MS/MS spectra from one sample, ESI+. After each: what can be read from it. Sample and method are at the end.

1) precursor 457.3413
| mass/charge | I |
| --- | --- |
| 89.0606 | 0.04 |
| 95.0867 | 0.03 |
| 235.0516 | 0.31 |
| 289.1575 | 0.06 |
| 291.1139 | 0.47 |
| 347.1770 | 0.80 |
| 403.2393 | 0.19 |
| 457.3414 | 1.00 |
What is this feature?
Composition C24H51NaO4P+; not identified further. Another ion of the same compound would help confirm this. Much of the strong signal is not assigned to this ion. Elutes at 6.0 min.

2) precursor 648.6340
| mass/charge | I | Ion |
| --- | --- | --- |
| 98.9854 | 0.03 |  |
| 252.2683 | 0.08 | C17H34N+ |
| 264.2682 | 1.00 | C18H34N+ |
| 265.2717 | 0.21 |  |
| 282.2789 | 0.11 | C18H36NO+ |
| 630.6202 | 0.05 | C42H80NO2+ (loss of H2O) |
| 631.6240 | 0.04 |  |
Best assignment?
A weak lead: Cer 42:2;O2, C42H81NO3, [M+H]+. Elutes at 6.0 min.

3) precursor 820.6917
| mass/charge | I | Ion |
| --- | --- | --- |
| 255.2317 | 0.11 | C16H31O2+ |
| 283.2629 | 1.00 | C18H35O2+ |
| 284.2663 | 0.19 |  |
| 311.2942 | 0.14 | C20H39O2+ |
Which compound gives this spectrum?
Tentatively CCCCCCCCCCCCCCCC(=O)OCCOCCOCCOCCOCCOCCOCCOC(=O)CCCCCCCCCCCCCCC or a related isomer (C46H90O10, [M+NH4]+). Elutes at 6.0 min.
Structure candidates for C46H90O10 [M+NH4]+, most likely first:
- CCCCCCCCCCCCCCCC(=O)OCCOCCOCCOCCOCCOCCOCCOC(=O)CCCCCCCCCCCCCCC 0.53
- other 0.47

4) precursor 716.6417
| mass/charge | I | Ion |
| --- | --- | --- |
| 283.2629 | 0.88 | C18H35O2+ |
| 284.2665 | 0.17 |  |
| 311.2941 | 1.00 | C20H39O2+ |
| 312.2976 | 0.19 |  |
What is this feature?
Likely CCCCCCCCCCCCCCCCCC(=O)OCCOCCOCCOCCOC(=O)CCCCCCCCCCCCCCC or a close isomer (C42H82O7, [M+NH4]+). Class: Glycerolipids. Elutes at 6.0 min.
Structure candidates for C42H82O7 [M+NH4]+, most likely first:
- CCCCCCCCCCCCCCCCCC(=O)OCCOCCOCCOCCOC(=O)CCCCCCCCCCCCCCC 0.79
- other 0.21

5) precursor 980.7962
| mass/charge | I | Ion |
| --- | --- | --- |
| 283.2627 | 1.00 | C18H35O2+ |
| 284.2660 | 0.19 |  |
| 311.2939 | 0.97 | C20H39O2+ |
| 312.2972 | 0.21 |  |
| 980.7964 | 0.05 | C54H110NO13+ (precursor) |
Annotation?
Tentatively CCCCCCCCCCCCCCCCCC(=O)OCCOCCOCCOCCOCCOCCOCCOCCOCCOCCOC(=O)CCCCCCCCCCCCCCC or a related isomer (C54H106O13, [M+NH4]+). Elutes at 6.1 min.
Structure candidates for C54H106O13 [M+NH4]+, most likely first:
- CCCCCCCCCCCCCCCCCC(=O)OCCOCCOCCOCCOCCOCCOCCOCCOCCOCCOC(=O)CCCCCCCCCCCCCCC 0.60
- other 0.40

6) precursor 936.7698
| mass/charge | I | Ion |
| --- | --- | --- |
| 283.2627 | 1.00 | C18H35O2+ |
| 284.2660 | 0.19 |  |
| 311.2939 | 0.98 | C20H39O2+ |
| 312.2971 | 0.21 |  |
| 936.7698 | 0.04 | C52H106NO12+ (precursor) |
Annotation?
Likely CCCCCCCCCCCCCCCCCC(=O)OCCOCCOCCOCCOCCOCCOCCOCCOCCOC(=O)CCCCCCCCCCCCCCC or a close isomer (C52H102O12, [M+NH4]+). Elutes at 6.1 min.
Structure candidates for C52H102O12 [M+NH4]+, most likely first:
- CCCCCCCCCCCCCCCCCC(=O)OCCOCCOCCOCCOCCOCCOCCOCCOCCOC(=O)CCCCCCCCCCCCCCC 0.75
- other 0.25

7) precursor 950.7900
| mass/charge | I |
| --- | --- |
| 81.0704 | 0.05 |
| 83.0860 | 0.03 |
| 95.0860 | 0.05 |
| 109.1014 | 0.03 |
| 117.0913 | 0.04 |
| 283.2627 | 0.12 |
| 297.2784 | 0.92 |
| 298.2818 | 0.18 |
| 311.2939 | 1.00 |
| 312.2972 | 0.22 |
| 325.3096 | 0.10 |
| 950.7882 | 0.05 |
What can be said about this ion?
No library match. No formula scored well. Small ions: 95.0860 C7H11+, 81.0704 C6H9+. Elutes at 6.1 min.

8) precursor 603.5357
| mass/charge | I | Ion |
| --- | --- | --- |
| 79.0556 | 0.04 |  |
| 81.0704 | 0.23 | C6H9+ |
| 83.0860 | 0.16 | C6H11+ |
| 85.1025 | 0.04 |  |
| 93.0703 | 0.09 | C7H9+ |
| 95.0859 | 0.23 | C7H11+ |
| 97.1016 | 0.11 | C7H13+ |
| 98.9845 | 1.00 |  |
| 107.0857 | 0.06 | C8H11+ |
| 109.1015 | 0.12 | C8H13+ |
| 111.1184 | 0.04 |  |
| 121.1014 | 0.11 | C9H13+ |
| 123.1177 | 0.03 |  |
| 135.1168 | 0.11 | C10H15+ |
| 149.1343 | 0.04 |  |
| 264.2726 | 0.06 |  |
| 265.2567 | 0.06 |  |
| 603.5350 | 0.45 | C39H71O4+ (precursor) |
What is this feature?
Ion formula probably C39H71O4+. A better scan would help confirm this. Elutes at 6.1 min.

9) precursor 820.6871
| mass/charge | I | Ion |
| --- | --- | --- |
| 255.2315 | 0.14 | C16H31O2+ |
| 283.2628 | 1.00 | C18H35O2+ |
| 284.2661 | 0.21 |  |
| 311.2939 | 0.14 | C20H39O2+ |
| 312.2973 | 0.03 |  |
What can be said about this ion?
Tentatively CCCCCCCCCCCCCCCC(=O)OCCOCCOCCOCCOCCOCCOCCOC(=O)CCCCCCCCCCCCCCC or a related isomer (C46H90O10, [M+NH4]+). Elutes at 6.1 min.
Structure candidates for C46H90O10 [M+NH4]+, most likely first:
- CCCCCCCCCCCCCCCC(=O)OCCOCCOCCOCCOCCOCCOCCOC(=O)CCCCCCCCCCCCCCC 0.54
- other 0.46

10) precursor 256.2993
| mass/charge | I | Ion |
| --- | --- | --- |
| 89.0609 | 0.01 |  |
| 133.0875 | 0.01 |  |
| 144.1746 | 0.13 | C9H22N+ |
| 145.1796 | 0.01 |  |
| 214.2188 | 0.01 |  |
| 239.1515 | 0.01 |  |
| 240.1990 | 0.01 |  |
| 256.2996 | 1.00 | C17H38N+ (precursor) |
Best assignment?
Composition C17H38N+; not identified further. A better scan would help confirm this. Elutes at 6.1 min.

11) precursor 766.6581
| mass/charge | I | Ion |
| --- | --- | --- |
| 81.0704 | 0.26 | C6H9+ |
| 83.0861 | 0.22 | C6H11+ |
| 85.1026 | 0.08 | C6H13+ |
| 93.0703 | 0.08 | C7H9+ |
| 95.0859 | 0.27 | C7H11+ |
| 97.1016 | 0.14 | C7H13+ |
| 107.0869 | 0.06 | C8H11+ |
| 109.1014 | 0.69 | C8H13+ |
| 110.1060 | 0.07 |  |
| 111.1170 | 0.07 | C8H15+ |
| 117.0912 | 0.06 | C6H13O2+ |
| 121.1013 | 0.12 | C9H13+ |
| 123.1183 | 0.05 | C9H15+ |
| 135.1185 | 0.08 | C10H15+ |
| 173.1171 | 0.19 | C9H17O3+ |
| 265.2570 | 0.08 |  |
| 467.3728 | 0.56 | C28H51O5+ |
| 468.3755 | 0.21 |  |
| 493.3882 | 1.00 | C30H53O5+ |
| 494.3921 | 0.37 |  |
| 577.5182 | 0.50 | C37H69O4+ |
| 578.5220 | 0.22 |  |
What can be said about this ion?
Ion formula probably C46H88NO7+. Elutes at 6.2 min.

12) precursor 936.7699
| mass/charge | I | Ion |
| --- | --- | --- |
| 283.2627 | 1.00 | C18H35O2+ |
| 284.2660 | 0.20 |  |
| 311.2939 | 0.95 | C20H39O2+ |
| 312.2971 | 0.21 |  |
| 936.7697 | 0.04 | C52H106NO12+ (precursor) |
Annotation?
Likely CCCCCCCCCCCCCCCCCC(=O)OCCOCCOCCOCCOCCOCCOCCOCCOCCOC(=O)CCCCCCCCCCCCCCC or a close isomer (C52H102O12, [M+NH4]+). Elutes at 6.2 min.
Structure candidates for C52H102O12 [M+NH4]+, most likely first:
- CCCCCCCCCCCCCCCCCC(=O)OCCOCCOCCOCCOCCOCCOCCOCCOCCOC(=O)CCCCCCCCCCCCCCC 0.75
- other 0.25

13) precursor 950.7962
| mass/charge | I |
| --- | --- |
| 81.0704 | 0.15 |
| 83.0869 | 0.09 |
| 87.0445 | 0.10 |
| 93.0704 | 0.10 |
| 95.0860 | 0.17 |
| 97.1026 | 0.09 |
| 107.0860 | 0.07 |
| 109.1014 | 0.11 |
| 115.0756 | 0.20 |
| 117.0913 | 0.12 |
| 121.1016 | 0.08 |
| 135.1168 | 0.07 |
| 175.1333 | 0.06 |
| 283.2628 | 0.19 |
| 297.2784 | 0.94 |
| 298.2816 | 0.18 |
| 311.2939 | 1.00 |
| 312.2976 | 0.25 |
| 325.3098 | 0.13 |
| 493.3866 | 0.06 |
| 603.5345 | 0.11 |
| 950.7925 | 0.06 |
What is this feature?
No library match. No formula scored well. Small ions: 135.1168 C10H15+, 121.1016 C9H13+, 109.1014 C8H13+, 107.0860 C8H11+, 97.1026 C7H13+, 95.0860 C7H11+, 93.0704 C7H9+, 87.0445 C4H7O2+, 83.0869 C6H11+, 81.0704 C6H9+. Elutes at 6.2 min.

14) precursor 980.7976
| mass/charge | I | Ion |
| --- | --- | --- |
| 81.0704 | 0.05 | C6H9+ |
| 89.0602 | 0.04 |  |
| 95.0859 | 0.08 | C7H11+ |
| 109.1013 | 0.04 | C8H13+ |
| 283.2627 | 1.00 | C18H35O2+ |
| 284.2660 | 0.18 |  |
| 309.2793 | 0.04 | C20H37O2+ |
| 311.2939 | 0.99 | C20H39O2+ |
| 312.2971 | 0.25 |  |
| 980.8110 | 0.05 | C54H110NO13+ (precursor) |
Annotation?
Tentatively CCCCCCCCCCCCCCCCCC(=O)OCCOCCOCCOCCOCCOCCOCCOCCOCCOCCOC(=O)CCCCCCCCCCCCCCC or a related isomer (C54H106O13, [M+NH4]+). Elutes at 6.2 min.
Structure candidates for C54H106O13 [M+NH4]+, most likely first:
- CCCCCCCCCCCCCCCCCC(=O)OCCOCCOCCOCCOCCOCCOCCOCCOCCOCCOC(=O)CCCCCCCCCCCCCCC 0.60
- other 0.40

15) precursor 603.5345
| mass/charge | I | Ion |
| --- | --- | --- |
| 79.0555 | 0.07 | C6H7+ |
| 81.0704 | 0.31 | C6H9+ |
| 83.0860 | 0.26 | C6H11+ |
| 85.1025 | 0.07 | C6H13+ |
| 93.0712 | 0.12 | C7H9+ |
| 95.0860 | 0.44 | C7H11+ |
| 97.1016 | 0.25 | C7H13+ |
| 98.9845 | 1.00 |  |
| 107.0859 | 0.10 | C8H11+ |
| 109.1014 | 0.21 | C8H13+ |
| 111.1171 | 0.09 | C8H15+ |
| 121.1013 | 0.19 | C9H13+ |
| 123.1184 | 0.07 | C9H15+ |
| 135.1169 | 0.16 | C10H15+ |
| 149.1344 | 0.08 |  |
| 264.2685 | 0.14 |  |
| 265.2566 | 0.11 |  |
| 603.5336 | 0.56 | C39H71O4+ (precursor) |
Annotation?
Composition C39H71O4+; not identified further. A better scan would help confirm this. Elutes at 6.2 min.

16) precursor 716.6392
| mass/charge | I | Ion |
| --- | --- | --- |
| 283.2628 | 0.99 | C18H35O2+ |
| 284.2662 | 0.20 |  |
| 311.2940 | 1.00 | C20H39O2+ |
| 312.2974 | 0.24 |  |
Which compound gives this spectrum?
Likely CCCCCCCCCCCCCCCCCC(=O)OCCOCCOCCOCCOC(=O)CCCCCCCCCCCCCCC or a close isomer (C42H82O7, [M+NH4]+). Class: Glycerolipids. Elutes at 6.2 min.
Structure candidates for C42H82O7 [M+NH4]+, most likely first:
- CCCCCCCCCCCCCCCCCC(=O)OCCOCCOCCOCCOC(=O)CCCCCCCCCCCCCCC 0.79
- other 0.21

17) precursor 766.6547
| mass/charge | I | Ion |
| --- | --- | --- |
| 81.0705 | 0.26 | C6H9+ |
| 83.0860 | 0.18 | C6H11+ |
| 85.1025 | 0.10 | C6H13+ |
| 93.0713 | 0.06 | C7H9+ |
| 95.0859 | 0.35 | C7H11+ |
| 97.1016 | 0.10 | C7H13+ |
| 109.1015 | 0.75 | C8H13+ |
| 110.1059 | 0.06 |  |
| 111.1183 | 0.06 | C8H15+ |
| 117.0927 | 0.05 | C6H13O2+ |
| 121.1014 | 0.10 | C9H13+ |
| 123.1173 | 0.07 | C9H15+ |
| 135.1168 | 0.09 | C10H15+ |
| 155.1068 | 0.07 | C9H15O2+ |
| 173.1171 | 0.22 | C9H17O3+ |
| 265.2531 | 0.10 | C18H33O+ |
| 467.3729 | 0.62 | C28H51O5+ |
| 468.3760 | 0.22 |  |
| 493.3884 | 1.00 | C30H53O5+ |
| 494.3923 | 0.39 |  |
| 577.5182 | 0.51 | C37H69O4+ |
| 578.5218 | 0.27 |  |
Annotation?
Ion formula probably C46H88NO7+. Elutes at 6.3 min.

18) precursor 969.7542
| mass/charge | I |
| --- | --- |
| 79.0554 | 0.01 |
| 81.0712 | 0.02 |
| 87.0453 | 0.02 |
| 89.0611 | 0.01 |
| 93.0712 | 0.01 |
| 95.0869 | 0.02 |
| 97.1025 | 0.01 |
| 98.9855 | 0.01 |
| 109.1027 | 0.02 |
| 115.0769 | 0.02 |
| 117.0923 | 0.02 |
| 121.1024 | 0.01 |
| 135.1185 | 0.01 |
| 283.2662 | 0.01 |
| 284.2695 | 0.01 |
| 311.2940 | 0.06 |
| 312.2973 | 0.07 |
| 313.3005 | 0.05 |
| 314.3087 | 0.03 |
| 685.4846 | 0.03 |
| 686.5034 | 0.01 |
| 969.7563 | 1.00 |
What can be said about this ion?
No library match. No formula scored well. Small ions: 135.1185 C10H15+, 121.1024 C9H13+, 117.0923 C6H13O2+, 115.0769 C6H11O2+, 109.1027 C8H13+, 97.1025 C7H13+, 95.0869 C7H11+, 93.0712 C7H9+, 89.0611 C4H9O2+, 87.0453 C4H7O2+, 81.0712 C6H9+, 79.0554 C6H7+. Elutes at 6.3 min.

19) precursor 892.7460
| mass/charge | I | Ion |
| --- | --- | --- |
| 283.2628 | 0.96 | C18H35O2+ |
| 284.2663 | 0.20 |  |
| 311.2941 | 1.00 | C20H39O2+ |
| 312.2974 | 0.26 |  |
| 325.3100 | 0.03 |  |
| 457.3399 | 0.03 |  |
| 892.7450 | 0.04 | C50H102NO11+ (precursor) |
What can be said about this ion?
Likely CCCCCCCCCCCCCCCCCC(=O)OCCOCCOCCOCCOCCOCCOCCOCCOC(=O)CCCCCCCCCCCCCCC or a close isomer (C50H98O11, [M+NH4]+). Class: Glycerolipids. Elutes at 6.3 min.
Structure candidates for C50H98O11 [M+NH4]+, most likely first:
- CCCCCCCCCCCCCCCCCC(=O)OCCOCCOCCOCCOCCOCCOCCOCCOC(=O)CCCCCCCCCCCCCCC 0.75
- other 0.25

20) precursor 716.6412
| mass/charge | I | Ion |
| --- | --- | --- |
| 283.2628 | 0.95 | C18H35O2+ |
| 284.2662 | 0.19 |  |
| 311.2940 | 1.00 | C20H39O2+ |
| 312.2974 | 0.23 |  |
Which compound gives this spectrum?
Likely CCCCCCCCCCCCCCCCCC(=O)OCCOCCOCCOCCOC(=O)CCCCCCCCCCCCCCC or a close isomer (C42H82O7, [M+NH4]+). Elutes at 6.3 min.
Structure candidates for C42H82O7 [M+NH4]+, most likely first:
- CCCCCCCCCCCCCCCCCC(=O)OCCOCCOCCOCCOC(=O)CCCCCCCCCCCCCCC 0.79
- other 0.21

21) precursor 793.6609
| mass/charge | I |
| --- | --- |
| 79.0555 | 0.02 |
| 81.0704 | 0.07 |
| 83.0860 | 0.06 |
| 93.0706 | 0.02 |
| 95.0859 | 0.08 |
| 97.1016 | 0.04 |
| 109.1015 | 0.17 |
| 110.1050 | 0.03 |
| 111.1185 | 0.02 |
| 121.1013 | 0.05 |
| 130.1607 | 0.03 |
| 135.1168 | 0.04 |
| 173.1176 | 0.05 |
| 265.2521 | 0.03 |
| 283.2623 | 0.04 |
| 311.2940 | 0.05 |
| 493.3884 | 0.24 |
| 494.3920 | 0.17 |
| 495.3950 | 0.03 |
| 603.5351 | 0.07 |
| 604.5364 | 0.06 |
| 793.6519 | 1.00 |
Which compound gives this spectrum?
Ion formula probably C44H90NO10+. The selected precursor is its M+1 isotope peak. Elutes at 6.4 min.

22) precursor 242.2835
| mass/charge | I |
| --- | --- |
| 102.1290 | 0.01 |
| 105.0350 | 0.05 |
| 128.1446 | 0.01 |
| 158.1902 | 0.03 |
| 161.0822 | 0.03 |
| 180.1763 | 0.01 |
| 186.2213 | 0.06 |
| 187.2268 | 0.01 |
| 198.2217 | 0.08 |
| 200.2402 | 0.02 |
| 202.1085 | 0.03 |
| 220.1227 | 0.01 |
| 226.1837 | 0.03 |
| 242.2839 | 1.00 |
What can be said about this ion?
Composition C16H36N+; not identified further. Elutes at 6.4 min.

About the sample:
Mass spectrometer: Q Exactive
Run type: blank
Title: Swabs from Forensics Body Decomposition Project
Keywords: Corpse, Swab, Decomposition
